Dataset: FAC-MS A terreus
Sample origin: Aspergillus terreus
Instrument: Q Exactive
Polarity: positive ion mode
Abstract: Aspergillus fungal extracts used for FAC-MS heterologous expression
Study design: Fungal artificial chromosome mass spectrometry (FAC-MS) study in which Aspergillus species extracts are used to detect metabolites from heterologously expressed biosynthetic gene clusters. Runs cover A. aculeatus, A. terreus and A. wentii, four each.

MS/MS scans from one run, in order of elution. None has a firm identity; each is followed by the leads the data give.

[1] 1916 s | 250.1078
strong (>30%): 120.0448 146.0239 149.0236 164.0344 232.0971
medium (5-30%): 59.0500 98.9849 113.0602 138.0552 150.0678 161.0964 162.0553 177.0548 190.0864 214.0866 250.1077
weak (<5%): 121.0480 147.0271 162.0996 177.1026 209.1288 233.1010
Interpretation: By mass alone: 138.0552 C7H8NO2+, 113.0602 C6H9O2+.

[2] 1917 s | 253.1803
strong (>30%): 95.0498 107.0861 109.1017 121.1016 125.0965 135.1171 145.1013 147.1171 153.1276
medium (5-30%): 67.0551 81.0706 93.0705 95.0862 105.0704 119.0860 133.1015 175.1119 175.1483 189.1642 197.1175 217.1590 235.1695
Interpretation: By mass alone: 153.1276 C10H17O+, 147.1171 C11H15+, 135.1171 C10H15+, 133.1015 C10H13+, 125.0965 C8H13O+, 121.1016 C9H13+, 119.0860 C9H11+, 109.1017 C8H13+, 107.0861 C8H11+, 105.0704 C8H9+, 95.0862 C7H11+, 95.0498 C6H7O+, 93.0705 C7H9+.

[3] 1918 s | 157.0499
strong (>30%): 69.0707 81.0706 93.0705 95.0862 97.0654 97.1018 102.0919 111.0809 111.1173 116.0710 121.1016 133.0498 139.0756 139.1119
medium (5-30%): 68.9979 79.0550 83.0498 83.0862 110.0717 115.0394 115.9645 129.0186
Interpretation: By mass alone: 129.0186 C5H5O4+, 115.0394 C5H7O3+, 97.0654 C6H9O+.

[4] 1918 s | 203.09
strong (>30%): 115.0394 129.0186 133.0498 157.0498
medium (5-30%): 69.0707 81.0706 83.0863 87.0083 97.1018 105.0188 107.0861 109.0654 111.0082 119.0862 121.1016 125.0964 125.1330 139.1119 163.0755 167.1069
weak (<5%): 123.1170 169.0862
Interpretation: By mass alone: 157.0498 C7H9O4+, 133.0498 C5H9O4+, 129.0186 C5H5O4+, 125.0964 C8H13O+, 119.0862 C9H11+, 115.0394 C5H7O3+, 105.0188 C3H5O4+.

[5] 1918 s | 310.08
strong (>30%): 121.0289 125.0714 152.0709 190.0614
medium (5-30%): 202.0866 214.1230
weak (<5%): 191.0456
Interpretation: By mass alone: 152.0709 C8H10NO2+, 125.0714 C6H9N2O+.

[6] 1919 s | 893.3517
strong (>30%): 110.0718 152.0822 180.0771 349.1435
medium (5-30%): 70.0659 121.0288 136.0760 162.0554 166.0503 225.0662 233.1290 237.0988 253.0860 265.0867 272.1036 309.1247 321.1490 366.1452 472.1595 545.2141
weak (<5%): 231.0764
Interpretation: By mass alone: 152.0822 C7H10N3O+, 136.0760 C8H10NO+, 110.0718 C5H8N3+. Often a marker: 110.0718 (histidine immonium); isomers are possible.

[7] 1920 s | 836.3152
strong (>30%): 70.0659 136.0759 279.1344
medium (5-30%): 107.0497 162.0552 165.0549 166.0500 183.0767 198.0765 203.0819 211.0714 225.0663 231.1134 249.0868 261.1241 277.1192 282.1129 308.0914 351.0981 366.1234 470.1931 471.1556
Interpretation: By mass alone: 136.0759 C8H10NO+, 107.0497 C7H7O+. Often a marker: 136.0759 (tyrosine immonium); isomers are possible.

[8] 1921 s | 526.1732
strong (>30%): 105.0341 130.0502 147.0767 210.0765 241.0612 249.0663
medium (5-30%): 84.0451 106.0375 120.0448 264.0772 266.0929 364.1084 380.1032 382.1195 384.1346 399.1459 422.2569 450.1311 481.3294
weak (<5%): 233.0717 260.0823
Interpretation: By mass alone: 147.0767 C5H11N2O3+, 130.0502 C5H8NO3+.

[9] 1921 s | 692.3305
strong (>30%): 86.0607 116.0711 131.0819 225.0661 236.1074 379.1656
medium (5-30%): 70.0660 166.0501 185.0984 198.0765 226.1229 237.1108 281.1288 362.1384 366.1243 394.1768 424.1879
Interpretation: By mass alone: 131.0819 C5H11N2O2+, 116.0711 C5H10NO2+.

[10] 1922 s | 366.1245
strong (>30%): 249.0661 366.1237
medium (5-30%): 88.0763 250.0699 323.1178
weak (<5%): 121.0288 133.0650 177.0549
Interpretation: By mass alone: 88.0763 C4H10NO+.

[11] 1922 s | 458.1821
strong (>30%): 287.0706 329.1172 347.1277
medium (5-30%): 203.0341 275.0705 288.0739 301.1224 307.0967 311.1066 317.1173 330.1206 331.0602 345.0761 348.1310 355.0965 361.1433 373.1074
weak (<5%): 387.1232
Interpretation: Likely metal adduct ion.

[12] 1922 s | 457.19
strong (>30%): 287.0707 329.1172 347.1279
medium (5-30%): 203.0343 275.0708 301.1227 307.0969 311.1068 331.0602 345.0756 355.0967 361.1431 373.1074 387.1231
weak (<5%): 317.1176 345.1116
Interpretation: No confident match or formula.

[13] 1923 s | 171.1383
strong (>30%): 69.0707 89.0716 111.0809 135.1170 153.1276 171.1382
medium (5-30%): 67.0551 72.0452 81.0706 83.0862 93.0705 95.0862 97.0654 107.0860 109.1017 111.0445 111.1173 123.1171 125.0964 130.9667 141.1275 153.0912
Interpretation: By mass alone: 153.1276 C10H17O+, 141.1275 C9H17O+, 125.0964 C8H13O+, 123.1171 C9H15+, 111.1173 C8H15+, 111.0809 C7H11O+, 109.1017 C8H13+, 97.0654 C6H9O+, 95.0862 C7H11+.

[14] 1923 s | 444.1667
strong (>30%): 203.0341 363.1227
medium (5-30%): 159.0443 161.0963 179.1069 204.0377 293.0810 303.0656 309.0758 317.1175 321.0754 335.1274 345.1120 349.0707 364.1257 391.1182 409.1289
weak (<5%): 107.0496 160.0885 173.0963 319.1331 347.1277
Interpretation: Likely metal adduct ion.

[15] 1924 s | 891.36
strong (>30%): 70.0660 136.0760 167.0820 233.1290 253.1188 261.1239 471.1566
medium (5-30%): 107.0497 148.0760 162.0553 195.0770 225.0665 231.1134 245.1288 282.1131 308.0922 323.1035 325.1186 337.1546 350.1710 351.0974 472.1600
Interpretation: By mass alone: 167.0820 C8H11N2O2+, 136.0760 C8H10NO+, 107.0497 C7H7O+. Often a marker: 136.0760 (tyrosine immonium); isomers are possible.

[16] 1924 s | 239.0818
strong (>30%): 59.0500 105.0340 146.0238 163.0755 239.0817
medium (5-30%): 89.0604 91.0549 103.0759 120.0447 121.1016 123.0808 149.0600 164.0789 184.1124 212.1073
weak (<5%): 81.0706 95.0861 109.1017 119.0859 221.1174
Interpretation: By mass alone: 123.0808 C8H11O+, 121.1016 C9H13+, 103.0759 C5H11O2+, 91.0549 C7H7+.

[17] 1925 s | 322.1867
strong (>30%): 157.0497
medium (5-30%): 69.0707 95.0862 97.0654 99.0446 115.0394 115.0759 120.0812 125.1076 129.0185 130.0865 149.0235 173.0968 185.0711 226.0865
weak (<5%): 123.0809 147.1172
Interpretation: By mass alone: 130.0865 C6H12NO2+, 125.1076 C7H13N2+, 120.0812 C8H10N+, 115.0759 C6H11O2+, 115.0394 C5H7O3+, 99.0446 C5H7O2+, 97.0654 C6H9O+, 95.0862 C7H11+.

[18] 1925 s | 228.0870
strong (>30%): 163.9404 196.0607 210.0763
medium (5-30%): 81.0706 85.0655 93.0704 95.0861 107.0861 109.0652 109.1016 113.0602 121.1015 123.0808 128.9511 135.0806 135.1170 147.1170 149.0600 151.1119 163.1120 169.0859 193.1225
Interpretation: By mass alone: 123.0808 C8H11O+, 113.0602 C6H9O2+, 109.0652 C7H9O+, 95.0861 C7H11+, 93.0704 C7H9+.

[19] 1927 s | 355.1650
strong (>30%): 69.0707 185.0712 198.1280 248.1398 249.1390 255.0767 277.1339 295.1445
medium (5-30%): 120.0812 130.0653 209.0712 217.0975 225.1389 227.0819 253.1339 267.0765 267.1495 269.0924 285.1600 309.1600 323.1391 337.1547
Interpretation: By mass alone: 130.0653 C9H8N+, 120.0812 C8H10N+. Often a marker: 120.0812 (phenylalanine immonium); isomers are possible.

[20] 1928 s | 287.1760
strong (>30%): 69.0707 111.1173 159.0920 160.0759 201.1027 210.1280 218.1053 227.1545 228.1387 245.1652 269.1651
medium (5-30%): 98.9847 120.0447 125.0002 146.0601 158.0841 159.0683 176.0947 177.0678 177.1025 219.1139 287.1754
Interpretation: By mass alone: 159.0920 C10H11N2+, 146.0601 C9H8NO+, 111.1173 C8H15+. Often a marker: 159.0920 (tryptophan immonium); isomers are possible.

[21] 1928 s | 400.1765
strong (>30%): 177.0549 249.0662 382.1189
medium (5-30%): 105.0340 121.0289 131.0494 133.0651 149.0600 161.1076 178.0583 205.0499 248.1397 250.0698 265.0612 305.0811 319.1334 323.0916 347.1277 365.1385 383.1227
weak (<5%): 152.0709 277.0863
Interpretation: Reads as calcium adduct ion (CaC16H33O7Na+).

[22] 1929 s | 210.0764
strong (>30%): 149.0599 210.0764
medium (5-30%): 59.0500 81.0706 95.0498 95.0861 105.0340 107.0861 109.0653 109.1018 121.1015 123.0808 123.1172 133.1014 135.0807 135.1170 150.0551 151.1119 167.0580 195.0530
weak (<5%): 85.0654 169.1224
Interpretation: By mass alone: 135.0807 C9H11O+, 123.0808 C8H11O+, 109.0653 C7H9O+, 107.0861 C8H11+, 95.0861 C7H11+, 95.0498 C6H7O+, 85.0654 C5H9O+.
